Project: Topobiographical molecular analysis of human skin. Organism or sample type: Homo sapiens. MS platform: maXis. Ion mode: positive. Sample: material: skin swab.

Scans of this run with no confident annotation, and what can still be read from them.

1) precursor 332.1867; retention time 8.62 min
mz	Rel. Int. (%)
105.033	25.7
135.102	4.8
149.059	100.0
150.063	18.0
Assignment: Tentative composition C19H26NO4+. Likely class: Benzene and substituted derivatives.
Peak formulas, by exact mass: 105.033 = C7H5O+; 135.102 = C6H15O3+; 149.059 = C9H9O2+

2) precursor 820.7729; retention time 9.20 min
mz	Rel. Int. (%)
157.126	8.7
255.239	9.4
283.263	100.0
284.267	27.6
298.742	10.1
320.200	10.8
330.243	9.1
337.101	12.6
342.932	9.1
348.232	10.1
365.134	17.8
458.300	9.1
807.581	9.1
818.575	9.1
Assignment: Tentative composition C52H102NO5+.
Peak formulas, by exact mass: 283.263 = C18H35O2+; 330.243 = C21H32NO2+

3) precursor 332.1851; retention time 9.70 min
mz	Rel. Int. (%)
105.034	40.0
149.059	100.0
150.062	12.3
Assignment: Tentative composition C19H26NO4+. Likely class: Benzene and substituted derivatives. This scan alone may not settle the call.
Peak formulas, by exact mass: 105.034 = C7H5O+; 149.059 = C9H9O2+

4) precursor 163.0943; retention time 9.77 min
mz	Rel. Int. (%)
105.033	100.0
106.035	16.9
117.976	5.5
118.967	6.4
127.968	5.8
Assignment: Tentative composition C6H12N4Na+. This ion alone may not settle the call. Much of the strong signal is not assigned to this ion.
